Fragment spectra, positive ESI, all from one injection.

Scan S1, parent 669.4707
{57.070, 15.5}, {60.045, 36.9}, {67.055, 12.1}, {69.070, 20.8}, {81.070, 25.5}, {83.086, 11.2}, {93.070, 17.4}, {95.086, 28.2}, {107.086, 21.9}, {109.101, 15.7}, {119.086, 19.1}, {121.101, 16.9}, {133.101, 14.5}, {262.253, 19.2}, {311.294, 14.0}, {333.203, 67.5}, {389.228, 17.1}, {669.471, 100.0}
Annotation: By mass alone: 119.086 C9H11+, 109.101 C8H13+, 107.086 C8H11+, 95.086 C7H11+, 93.070 C7H9+, 83.086 C6H11+, 81.070 C6H9+, 69.070 C5H9+, 67.055 C5H7+, 60.045 C2H6NO+, 57.070 C4H9+. Retention time: 502 s.

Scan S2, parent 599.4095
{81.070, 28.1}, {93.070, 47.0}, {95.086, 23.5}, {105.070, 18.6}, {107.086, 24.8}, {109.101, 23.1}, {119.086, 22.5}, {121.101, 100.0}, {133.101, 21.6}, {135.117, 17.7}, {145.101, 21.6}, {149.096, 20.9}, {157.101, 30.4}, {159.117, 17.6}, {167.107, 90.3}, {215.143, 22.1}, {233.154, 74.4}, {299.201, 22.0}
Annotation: By mass alone: 159.117 C12H15+, 157.101 C12H13+, 149.096 C10H13O+, 145.101 C11H13+, 119.086 C9H11+, 109.101 C8H13+, 107.086 C8H11+, 105.070 C8H9+, 95.086 C7H11+, 93.070 C7H9+, 81.070 C6H9+. Retention time: 502 s.

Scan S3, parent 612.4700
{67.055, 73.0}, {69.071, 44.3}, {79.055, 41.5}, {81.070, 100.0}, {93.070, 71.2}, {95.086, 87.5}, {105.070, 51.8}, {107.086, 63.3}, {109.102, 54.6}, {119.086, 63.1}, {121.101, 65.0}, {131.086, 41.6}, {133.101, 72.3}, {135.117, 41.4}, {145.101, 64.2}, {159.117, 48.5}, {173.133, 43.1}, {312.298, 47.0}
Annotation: The ion is C39H63O5+. What was isolated is the M+1 isotope of that ion. (p = 0.91). Retention time: 503 s.

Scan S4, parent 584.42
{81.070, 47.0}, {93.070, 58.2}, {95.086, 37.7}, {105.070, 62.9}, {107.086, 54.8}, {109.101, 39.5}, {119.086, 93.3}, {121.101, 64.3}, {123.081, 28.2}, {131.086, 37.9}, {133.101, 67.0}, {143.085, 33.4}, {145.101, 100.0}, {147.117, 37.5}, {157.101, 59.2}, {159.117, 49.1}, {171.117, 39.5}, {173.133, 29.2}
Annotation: By mass alone: 173.133 C13H17+, 171.117 C13H15+, 159.117 C12H15+, 157.101 C12H13+, 147.117 C11H15+, 145.101 C11H13+, 143.085 C11H11+, 131.086 C10H11+, 123.081 C8H11O+, 119.086 C9H11+, 109.101 C8H13+, 107.086 C8H11+, 105.070 C8H9+, 95.086 C7H11+, 93.070 C7H9+, 81.070 C6H9+. Retention time: 504 s.

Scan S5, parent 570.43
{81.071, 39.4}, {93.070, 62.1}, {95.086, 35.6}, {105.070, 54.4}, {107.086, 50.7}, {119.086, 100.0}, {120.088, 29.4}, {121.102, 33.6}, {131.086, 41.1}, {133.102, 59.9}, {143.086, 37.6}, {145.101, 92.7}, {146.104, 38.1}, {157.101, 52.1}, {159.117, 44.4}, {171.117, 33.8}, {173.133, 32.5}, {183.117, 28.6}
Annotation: By mass alone: 173.133 C13H17+, 171.117 C13H15+, 159.117 C12H15+, 157.101 C12H13+, 145.101 C11H13+, 143.086 C11H11+, 131.086 C10H11+, 119.086 C9H11+, 107.086 C8H11+, 105.070 C8H9+, 95.086 C7H11+, 93.070 C7H9+, 81.071 C6H9+. Retention time: 504 s.

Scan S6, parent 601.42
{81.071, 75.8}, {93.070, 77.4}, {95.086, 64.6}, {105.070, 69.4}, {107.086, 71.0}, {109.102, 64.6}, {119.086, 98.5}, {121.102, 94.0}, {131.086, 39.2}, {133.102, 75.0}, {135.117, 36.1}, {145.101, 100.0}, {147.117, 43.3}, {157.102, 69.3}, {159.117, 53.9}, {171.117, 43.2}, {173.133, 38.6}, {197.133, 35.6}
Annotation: By mass alone: 173.133 C13H17+, 171.117 C13H15+, 159.117 C12H15+, 157.102 C12H13+, 147.117 C11H15+, 145.101 C11H13+, 131.086 C10H11+, 119.086 C9H11+, 109.102 C8H13+, 107.086 C8H11+, 105.070 C8H9+, 95.086 C7H11+, 93.070 C7H9+, 81.071 C6H9+. Retention time: 505 s.

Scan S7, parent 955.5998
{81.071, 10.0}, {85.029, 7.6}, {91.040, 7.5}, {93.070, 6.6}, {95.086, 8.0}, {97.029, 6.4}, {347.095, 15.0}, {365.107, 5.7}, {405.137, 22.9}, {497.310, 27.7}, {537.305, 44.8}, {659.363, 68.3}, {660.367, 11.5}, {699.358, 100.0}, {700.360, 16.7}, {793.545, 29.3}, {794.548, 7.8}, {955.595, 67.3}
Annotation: By mass alone: 97.029 C5H5O2+, 95.086 C7H11+, 93.070 C7H9+, 91.040 C3H7O3+, 85.029 C4H5O2+, 81.071 C6H9+. Retention time: 505 s.

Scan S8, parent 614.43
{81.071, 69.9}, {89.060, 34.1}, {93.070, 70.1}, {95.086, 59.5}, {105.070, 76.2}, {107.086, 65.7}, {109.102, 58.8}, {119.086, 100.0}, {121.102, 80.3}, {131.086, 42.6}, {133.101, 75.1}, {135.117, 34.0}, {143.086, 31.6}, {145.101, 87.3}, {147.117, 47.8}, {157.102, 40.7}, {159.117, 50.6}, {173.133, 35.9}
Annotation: Best ion formula, uncertain: C41H57O4+. What was isolated is the M+1 isotope of that ion. (p = 0.60). Retention time: 505 s.

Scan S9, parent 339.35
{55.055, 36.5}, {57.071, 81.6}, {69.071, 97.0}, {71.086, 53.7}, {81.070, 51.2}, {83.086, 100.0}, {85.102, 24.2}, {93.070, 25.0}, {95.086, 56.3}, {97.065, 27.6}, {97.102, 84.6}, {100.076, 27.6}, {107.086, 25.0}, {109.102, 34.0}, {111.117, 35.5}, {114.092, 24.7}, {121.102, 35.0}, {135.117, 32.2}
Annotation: By mass alone: 114.092 C6H12NO+, 111.117 C8H15+, 109.102 C8H13+, 107.086 C8H11+, 100.076 C5H10NO+, 97.102 C7H13+, 97.065 C6H9O+, 95.086 C7H11+, 93.070 C7H9+, 85.102 C6H13+, 83.086 C6H11+, 81.070 C6H9+, 71.086 C5H11+, 69.071 C5H9+. Retention time: 506 s.

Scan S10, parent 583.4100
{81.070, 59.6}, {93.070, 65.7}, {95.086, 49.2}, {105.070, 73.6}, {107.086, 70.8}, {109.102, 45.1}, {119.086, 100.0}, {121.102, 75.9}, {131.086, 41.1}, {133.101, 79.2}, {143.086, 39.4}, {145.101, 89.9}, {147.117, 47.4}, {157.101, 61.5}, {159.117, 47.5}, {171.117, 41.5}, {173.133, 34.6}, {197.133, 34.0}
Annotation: By mass alone: 173.133 C13H17+, 171.117 C13H15+, 159.117 C12H15+, 157.101 C12H13+, 147.117 C11H15+, 145.101 C11H13+, 143.086 C11H11+, 131.086 C10H11+, 119.086 C9H11+, 109.102 C8H13+, 107.086 C8H11+, 105.070 C8H9+, 95.086 C7H11+, 93.070 C7H9+, 81.070 C6H9+. Retention time: 508 s.

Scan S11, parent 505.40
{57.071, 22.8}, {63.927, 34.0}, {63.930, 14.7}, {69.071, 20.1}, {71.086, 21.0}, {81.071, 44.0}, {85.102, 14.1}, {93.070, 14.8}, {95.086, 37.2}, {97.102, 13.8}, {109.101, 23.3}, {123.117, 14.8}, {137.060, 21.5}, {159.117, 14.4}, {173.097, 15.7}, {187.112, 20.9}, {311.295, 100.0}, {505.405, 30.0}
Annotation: By mass alone: 159.117 C12H15+, 137.060 C8H9O2+, 123.117 C9H15+, 109.101 C8H13+, 97.102 C7H13+, 95.086 C7H11+, 93.070 C7H9+, 85.102 C6H13+, 81.071 C6H9+, 71.086 C5H11+, 69.071 C5H9+. Retention time: 508 s.

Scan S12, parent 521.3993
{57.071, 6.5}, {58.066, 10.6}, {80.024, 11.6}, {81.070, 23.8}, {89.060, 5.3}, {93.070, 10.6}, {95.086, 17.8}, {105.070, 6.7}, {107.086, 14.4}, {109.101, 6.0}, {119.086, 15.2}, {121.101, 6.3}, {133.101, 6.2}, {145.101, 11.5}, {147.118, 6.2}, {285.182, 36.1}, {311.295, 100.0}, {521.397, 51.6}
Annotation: By mass alone: 147.118 C11H15+, 145.101 C11H13+, 119.086 C9H11+, 109.101 C8H13+, 107.086 C8H11+, 105.070 C8H9+, 95.086 C7H11+, 93.070 C7H9+, 89.060 C4H9O2+, 81.070 C6H9+, 80.024 C3H2N3+. Retention time: 509 s.

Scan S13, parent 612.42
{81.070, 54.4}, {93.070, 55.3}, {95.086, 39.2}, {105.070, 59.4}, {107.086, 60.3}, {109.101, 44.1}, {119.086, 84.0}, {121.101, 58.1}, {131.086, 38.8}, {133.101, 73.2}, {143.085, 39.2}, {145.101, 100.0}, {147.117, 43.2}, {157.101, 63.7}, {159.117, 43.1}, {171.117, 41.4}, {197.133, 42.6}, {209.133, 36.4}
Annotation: By mass alone: 171.117 C13H15+, 159.117 C12H15+, 157.101 C12H13+, 147.117 C11H15+, 145.101 C11H13+, 143.085 C11H11+, 131.086 C10H11+, 119.086 C9H11+, 109.101 C8H13+, 107.086 C8H11+, 105.070 C8H9+, 95.086 C7H11+, 93.070 C7H9+, 81.070 C6H9+. Retention time: 509 s.

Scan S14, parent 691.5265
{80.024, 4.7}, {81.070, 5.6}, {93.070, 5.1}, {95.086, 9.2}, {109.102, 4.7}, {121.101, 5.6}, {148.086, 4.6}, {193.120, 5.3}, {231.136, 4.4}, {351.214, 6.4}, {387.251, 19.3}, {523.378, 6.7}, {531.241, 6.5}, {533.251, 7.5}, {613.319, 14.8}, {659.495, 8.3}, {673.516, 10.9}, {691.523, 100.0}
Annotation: By mass alone: 109.102 C8H13+, 95.086 C7H11+, 93.070 C7H9+, 81.070 C6H9+. Retention time: 510 s.

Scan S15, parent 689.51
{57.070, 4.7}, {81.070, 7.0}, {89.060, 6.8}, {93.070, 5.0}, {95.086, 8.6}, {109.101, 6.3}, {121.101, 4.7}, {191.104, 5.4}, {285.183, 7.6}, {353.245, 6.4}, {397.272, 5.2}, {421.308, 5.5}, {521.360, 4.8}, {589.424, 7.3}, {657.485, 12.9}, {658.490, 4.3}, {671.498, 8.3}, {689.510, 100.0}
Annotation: By mass alone: 109.101 C8H13+, 95.086 C7H11+, 93.070 C7H9+, 89.060 C4H9O2+, 81.070 C6H9+, 57.070 C4H9+. Retention time: 510 s.

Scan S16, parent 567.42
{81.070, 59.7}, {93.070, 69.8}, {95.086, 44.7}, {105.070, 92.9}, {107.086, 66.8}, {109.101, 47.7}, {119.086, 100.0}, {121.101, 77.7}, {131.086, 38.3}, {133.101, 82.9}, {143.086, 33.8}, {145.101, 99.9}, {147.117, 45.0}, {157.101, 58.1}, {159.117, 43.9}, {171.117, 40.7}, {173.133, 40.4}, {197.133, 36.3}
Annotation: By mass alone: 173.133 C13H17+, 171.117 C13H15+, 159.117 C12H15+, 157.101 C12H13+, 147.117 C11H15+, 145.101 C11H13+, 143.086 C11H11+, 131.086 C10H11+, 119.086 C9H11+, 109.101 C8H13+, 107.086 C8H11+, 105.070 C8H9+, 95.086 C7H11+, 93.070 C7H9+, 81.070 C6H9+. Retention time: 510 s.

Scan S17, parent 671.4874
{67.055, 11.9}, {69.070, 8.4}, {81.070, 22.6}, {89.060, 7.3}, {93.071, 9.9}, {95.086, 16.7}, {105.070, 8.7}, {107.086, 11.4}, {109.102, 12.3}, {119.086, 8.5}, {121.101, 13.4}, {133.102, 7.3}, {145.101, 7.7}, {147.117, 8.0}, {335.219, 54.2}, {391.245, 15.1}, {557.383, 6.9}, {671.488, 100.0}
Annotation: By mass alone: 147.117 C11H15+, 145.101 C11H13+, 119.086 C9H11+, 109.102 C8H13+, 107.086 C8H11+, 105.070 C8H9+, 95.086 C7H11+, 93.071 C7H9+, 89.060 C4H9O2+, 81.070 C6H9+, 69.070 C5H9+, 67.055 C5H7+. Retention time: 510 s.

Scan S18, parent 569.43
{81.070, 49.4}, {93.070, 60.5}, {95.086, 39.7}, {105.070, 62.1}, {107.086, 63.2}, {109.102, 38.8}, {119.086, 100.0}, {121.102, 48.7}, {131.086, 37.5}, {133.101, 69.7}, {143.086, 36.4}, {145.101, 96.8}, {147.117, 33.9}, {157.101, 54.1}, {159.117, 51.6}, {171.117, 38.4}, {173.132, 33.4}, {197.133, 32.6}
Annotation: By mass alone: 173.132 C13H17+, 171.117 C13H15+, 159.117 C12H15+, 157.101 C12H13+, 147.117 C11H15+, 145.101 C11H13+, 143.086 C11H11+, 131.086 C10H11+, 119.086 C9H11+, 109.102 C8H13+, 107.086 C8H11+, 105.070 C8H9+, 95.086 C7H11+, 93.070 C7H9+, 81.070 C6H9+. Retention time: 511 s.

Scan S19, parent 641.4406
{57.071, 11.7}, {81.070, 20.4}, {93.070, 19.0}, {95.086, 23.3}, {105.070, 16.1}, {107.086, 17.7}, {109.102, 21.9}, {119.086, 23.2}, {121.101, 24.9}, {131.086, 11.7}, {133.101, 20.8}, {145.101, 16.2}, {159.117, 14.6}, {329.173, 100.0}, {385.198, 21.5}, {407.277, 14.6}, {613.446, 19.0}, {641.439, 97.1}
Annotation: By mass alone: 159.117 C12H15+, 145.101 C11H13+, 131.086 C10H11+, 119.086 C9H11+, 109.102 C8H13+, 107.086 C8H11+, 105.070 C8H9+, 95.086 C7H11+, 93.070 C7H9+, 81.070 C6H9+, 57.071 C4H9+. Retention time: 511 s.

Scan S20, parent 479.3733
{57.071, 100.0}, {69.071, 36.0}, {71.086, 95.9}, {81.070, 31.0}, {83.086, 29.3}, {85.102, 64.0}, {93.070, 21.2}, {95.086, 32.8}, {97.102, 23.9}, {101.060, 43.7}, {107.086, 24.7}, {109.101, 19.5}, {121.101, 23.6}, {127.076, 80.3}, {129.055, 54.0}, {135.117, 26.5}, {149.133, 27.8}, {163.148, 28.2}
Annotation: By mass alone: 163.148 C12H19+, 149.133 C11H17+, 129.055 C6H9O3+, 127.076 C7H11O2+, 109.101 C8H13+, 107.086 C8H11+, 101.060 C5H9O2+, 97.102 C7H13+, 95.086 C7H11+, 93.070 C7H9+, 85.102 C6H13+, 83.086 C6H11+, 81.070 C6H9+, 71.086 C5H11+, 69.071 C5H9+. Retention time: 511 s.

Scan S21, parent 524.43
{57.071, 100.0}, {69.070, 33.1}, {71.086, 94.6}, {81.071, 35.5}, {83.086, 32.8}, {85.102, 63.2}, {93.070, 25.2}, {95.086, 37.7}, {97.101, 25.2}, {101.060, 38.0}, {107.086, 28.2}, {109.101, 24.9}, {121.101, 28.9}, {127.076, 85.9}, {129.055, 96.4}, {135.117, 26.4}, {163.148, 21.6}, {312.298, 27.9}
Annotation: By mass alone: 163.148 C12H19+, 129.055 C6H9O3+, 127.076 C7H11O2+, 109.101 C8H13+, 107.086 C8H11+, 101.060 C5H9O2+, 97.101 C7H13+, 95.086 C7H11+, 93.070 C7H9+, 85.102 C6H13+, 83.086 C6H11+, 71.086 C5H11+, 69.070 C5H9+, 57.071 C4H9+. Retention time: 511 s.

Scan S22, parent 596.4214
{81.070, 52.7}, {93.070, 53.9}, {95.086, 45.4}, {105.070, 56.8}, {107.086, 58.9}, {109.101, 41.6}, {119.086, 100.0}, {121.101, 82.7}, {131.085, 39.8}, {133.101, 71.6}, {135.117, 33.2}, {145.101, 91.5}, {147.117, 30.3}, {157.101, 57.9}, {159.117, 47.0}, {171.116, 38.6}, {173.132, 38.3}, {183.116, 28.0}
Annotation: By mass alone: 173.132 C13H17+, 171.116 C13H15+, 159.117 C12H15+, 157.101 C12H13+, 147.117 C11H15+, 145.101 C11H13+, 131.085 C10H11+, 119.086 C9H11+, 109.101 C8H13+, 107.086 C8H11+, 105.070 C8H9+, 95.086 C7H11+, 93.070 C7H9+, 81.070 C6H9+. Retention time: 512 s.

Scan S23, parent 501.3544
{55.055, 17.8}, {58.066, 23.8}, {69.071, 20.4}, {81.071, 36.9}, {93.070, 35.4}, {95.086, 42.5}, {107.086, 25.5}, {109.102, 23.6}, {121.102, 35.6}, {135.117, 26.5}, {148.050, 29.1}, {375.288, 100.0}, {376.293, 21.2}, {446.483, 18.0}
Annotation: By mass alone: 109.102 C8H13+, 107.086 C8H11+, 95.086 C7H11+, 93.070 C7H9+, 81.071 C6H9+. Retention time: 512 s.

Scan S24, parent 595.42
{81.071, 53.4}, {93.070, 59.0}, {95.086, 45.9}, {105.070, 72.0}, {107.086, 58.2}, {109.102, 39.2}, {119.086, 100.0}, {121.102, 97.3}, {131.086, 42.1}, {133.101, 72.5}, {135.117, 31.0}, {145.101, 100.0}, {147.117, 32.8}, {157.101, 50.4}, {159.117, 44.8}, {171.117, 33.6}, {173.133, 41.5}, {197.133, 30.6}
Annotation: By mass alone: 173.133 C13H17+, 171.117 C13H15+, 159.117 C12H15+, 157.101 C12H13+, 147.117 C11H15+, 145.101 C11H13+, 131.086 C10H11+, 119.086 C9H11+, 109.102 C8H13+, 107.086 C8H11+, 105.070 C8H9+, 95.086 C7H11+, 93.070 C7H9+, 81.071 C6H9+. Retention time: 512 s.

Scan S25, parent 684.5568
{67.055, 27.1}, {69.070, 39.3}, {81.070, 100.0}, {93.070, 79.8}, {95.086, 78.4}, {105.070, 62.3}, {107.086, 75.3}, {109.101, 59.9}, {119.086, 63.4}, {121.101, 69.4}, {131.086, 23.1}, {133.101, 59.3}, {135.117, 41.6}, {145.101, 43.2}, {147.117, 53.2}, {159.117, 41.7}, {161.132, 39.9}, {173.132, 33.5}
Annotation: By mass alone: 173.132 C13H17+, 161.132 C12H17+, 159.117 C12H15+, 147.117 C11H15+, 145.101 C11H13+, 131.086 C10H11+, 119.086 C9H11+, 109.101 C8H13+, 107.086 C8H11+, 105.070 C8H9+, 95.086 C7H11+, 93.070 C7H9+, 81.070 C6H9+, 69.070 C5H9+, 67.055 C5H7+. Retention time: 514 s.

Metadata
Sample origin: Euphorbiaceae
MS platform: Q-Exactive Plus
Preparation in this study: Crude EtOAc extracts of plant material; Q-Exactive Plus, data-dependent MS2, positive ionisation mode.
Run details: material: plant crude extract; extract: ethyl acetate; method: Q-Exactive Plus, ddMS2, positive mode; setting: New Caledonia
Study: New Caledonian Euphorbiaceae part1
Tags: euphorbiaceae, new-caledonia
